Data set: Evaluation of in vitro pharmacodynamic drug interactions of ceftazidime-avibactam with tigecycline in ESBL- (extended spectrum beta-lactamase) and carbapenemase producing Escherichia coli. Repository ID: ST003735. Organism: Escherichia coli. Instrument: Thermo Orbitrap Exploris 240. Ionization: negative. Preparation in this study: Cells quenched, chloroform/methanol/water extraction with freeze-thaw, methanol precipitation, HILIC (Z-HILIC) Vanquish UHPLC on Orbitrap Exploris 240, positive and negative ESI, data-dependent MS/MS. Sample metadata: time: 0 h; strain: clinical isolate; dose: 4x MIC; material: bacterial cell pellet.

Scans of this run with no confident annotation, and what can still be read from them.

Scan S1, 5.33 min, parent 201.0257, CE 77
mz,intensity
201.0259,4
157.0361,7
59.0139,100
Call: Formula candidates: C5H13O4S2- 0.14. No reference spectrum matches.

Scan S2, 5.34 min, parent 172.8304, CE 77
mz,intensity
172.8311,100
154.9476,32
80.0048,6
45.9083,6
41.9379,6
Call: Reads as inorganic or metal-containing ion.

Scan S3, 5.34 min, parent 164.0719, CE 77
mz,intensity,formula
164.0722,82,precursor
147.0457,100,C9H7O2- (loss of NH3)
120.9473,33,
64.0598,36,
Call: Likely formula C9H11NO2 ([M-H]-, ion C9H10NO2-).

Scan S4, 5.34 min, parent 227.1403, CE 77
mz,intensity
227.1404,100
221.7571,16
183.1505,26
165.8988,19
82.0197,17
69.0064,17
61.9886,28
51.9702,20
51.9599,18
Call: Ion formula probably C11H19N2O3-. The spectrum may be mixed.

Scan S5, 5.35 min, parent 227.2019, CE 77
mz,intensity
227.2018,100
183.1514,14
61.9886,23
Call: Composition C14H27O2-; not identified further. This scan alone may not settle the call. The spectrum may be mixed.

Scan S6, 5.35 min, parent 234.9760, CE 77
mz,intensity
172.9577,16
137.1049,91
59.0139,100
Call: Reads as inorganic or metal-containing ion. This scan alone may not settle the call.

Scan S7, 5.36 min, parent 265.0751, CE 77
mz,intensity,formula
212.0260,10,
129.8764,11,
96.9602,13,HO4S- (loss of C10H16O2)
59.0139,100,C2H3O2-
54.0502,12,
Call: Ion formula probably C10H17O6S-. This scan alone may not settle the call.

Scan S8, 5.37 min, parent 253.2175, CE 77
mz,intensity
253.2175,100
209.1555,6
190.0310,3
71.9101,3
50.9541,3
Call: Likely formula C16H30O2 ([M-H]-, ion C16H29O2-).

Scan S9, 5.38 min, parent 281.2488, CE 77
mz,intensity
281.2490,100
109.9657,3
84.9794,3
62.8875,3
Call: Composition C18H33O2-; not identified further.

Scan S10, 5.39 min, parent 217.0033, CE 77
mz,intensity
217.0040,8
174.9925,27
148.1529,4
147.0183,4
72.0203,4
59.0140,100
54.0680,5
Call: Neutral losses: C2H2O to 174.9925. Formula: undetermined. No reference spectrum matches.

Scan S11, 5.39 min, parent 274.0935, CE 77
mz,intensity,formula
274.0942,41,precursor
268.8116,13,
151.8752,13,
94.1048,14,
89.0245,100,C3H5O3- (loss of C8H11NO4)
Call: Likely formula C11H17NO7 ([M-H]-, ion C11H16NO7-).
Ranked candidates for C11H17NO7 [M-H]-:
- 0.48 CC(O)=NC1C2OCC(O2)C(O)C1OC(C)C(=O)O
- 0.07 CC(=O)NC1C2COC(O2)C(O)C1OC(C)C(=O)O
- 0.04 O=C(O)CCOC(=O)C1CC(OCCC(=O)O)CN1
- 0.41 something else

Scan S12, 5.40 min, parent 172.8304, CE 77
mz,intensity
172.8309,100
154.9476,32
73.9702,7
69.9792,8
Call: Reads as inorganic or metal-containing ion. This scan alone may not settle the call.

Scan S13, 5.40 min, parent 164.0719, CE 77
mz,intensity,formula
164.0725,37,precursor
147.0451,100,C9H7O2- (loss of NH3)
104.9301,27,
74.0175,24,
72.0092,40,C2H2NO2- (loss of C7H8)
Call: Tentatively Phenylalanine, NC(Cc1ccccc1)C(=O)O or a related isomer (C9H11NO2, [M-H]-).
Ranked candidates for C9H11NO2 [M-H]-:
- 0.41 Phenylalanine, NC(Cc1ccccc1)C(=O)O
- 0.59 something else

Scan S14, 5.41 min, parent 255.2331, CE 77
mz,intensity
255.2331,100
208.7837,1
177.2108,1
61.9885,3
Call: Composition C16H31O2-; not identified further.

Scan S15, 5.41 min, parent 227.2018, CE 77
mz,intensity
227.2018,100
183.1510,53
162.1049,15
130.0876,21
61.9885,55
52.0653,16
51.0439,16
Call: Ion formula probably C14H27O2-. The spectrum may be mixed.

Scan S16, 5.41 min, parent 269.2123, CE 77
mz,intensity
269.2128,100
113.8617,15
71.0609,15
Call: Ion formula probably C16H29O3-. This scan alone may not settle the call.

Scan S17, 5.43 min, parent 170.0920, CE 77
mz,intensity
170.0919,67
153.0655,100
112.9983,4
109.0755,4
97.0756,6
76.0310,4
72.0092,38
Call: Neutral losses: NH3 to 153.0655. Formula: undetermined. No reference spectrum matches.

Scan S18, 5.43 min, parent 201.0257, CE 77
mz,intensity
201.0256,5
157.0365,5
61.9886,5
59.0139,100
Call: Formula candidates: C5H13O4S2- 0.16. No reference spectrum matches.

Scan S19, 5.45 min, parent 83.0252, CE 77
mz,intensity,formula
83.0253,100,precursor
68.0020,13,C2N2O-•
50.9303,7,
41.0145,38,
Call: Likely formula C3H4N2O ([M-H]-, ion C3H3N2O-).
Ranked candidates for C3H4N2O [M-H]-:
- 0.28 1,3-Dihydroimidazol-2-one, O=c1[nH]cc[nH]1
- 0.04 Cyanoacetamide, N#CCC(N)=O
- 0.68 something else

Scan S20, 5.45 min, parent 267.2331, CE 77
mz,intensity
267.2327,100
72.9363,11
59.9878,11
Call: Ion formula probably C17H31O2-. This scan alone may not settle the call.

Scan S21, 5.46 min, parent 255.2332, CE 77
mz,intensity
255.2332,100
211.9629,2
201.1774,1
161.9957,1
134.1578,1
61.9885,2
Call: Composition C16H31O2-; not identified further.

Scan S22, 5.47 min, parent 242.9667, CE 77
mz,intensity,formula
231.1669,9,
184.8748,9,
74.0493,10,
59.0140,100,C2H3O2- (loss of C7H5BrO)
Call: Ion formula probably C9H8BrO3-. This scan alone may not settle the call.
Ranked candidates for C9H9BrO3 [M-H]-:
- 0.14 (3-bromo-4-hydroxyphenyl)methyl acetate, CC(=O)OCc1ccc(O)c(Br)c1
- 0.86 something else

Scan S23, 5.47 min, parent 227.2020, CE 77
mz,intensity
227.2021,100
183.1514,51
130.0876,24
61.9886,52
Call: Composition C14H27O2-; not identified further. The spectrum may be mixed.

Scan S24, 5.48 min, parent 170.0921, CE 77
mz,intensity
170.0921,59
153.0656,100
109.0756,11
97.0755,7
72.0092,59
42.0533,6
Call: Neutral losses: NH3 to 153.0656. Formula: undetermined. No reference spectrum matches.

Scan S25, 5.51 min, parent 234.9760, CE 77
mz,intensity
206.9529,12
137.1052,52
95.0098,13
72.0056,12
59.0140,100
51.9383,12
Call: Reads as inorganic or metal-containing ion. This scan alone may not settle the call.

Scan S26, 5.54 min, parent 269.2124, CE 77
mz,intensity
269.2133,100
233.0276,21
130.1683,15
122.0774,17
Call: Ion formula probably C16H29O3-.

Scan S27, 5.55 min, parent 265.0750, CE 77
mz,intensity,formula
226.0013,14,
96.9598,11,HO4S- (loss of C10H16O2)
63.9998,11,
59.0139,100,C2H3O2-
Call: Ion formula probably C10H17O6S-.

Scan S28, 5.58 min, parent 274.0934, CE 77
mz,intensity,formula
274.0943,45,precursor
129.1564,9,
112.1437,11,
89.0247,100,C3H5O3- (loss of C8H11NO4)
Call: Likely formula C11H17NO7 ([M-H]-, ion C11H16NO7-).
Ranked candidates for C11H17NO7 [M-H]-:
- 0.22 CC(O)=NC1C2OCC(O2)C(O)C1OC(C)C(=O)O
- 0.78 something else

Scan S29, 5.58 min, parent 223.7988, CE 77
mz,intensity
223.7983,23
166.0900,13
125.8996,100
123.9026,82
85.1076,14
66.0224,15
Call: Reads as inorganic or metal-containing ion.
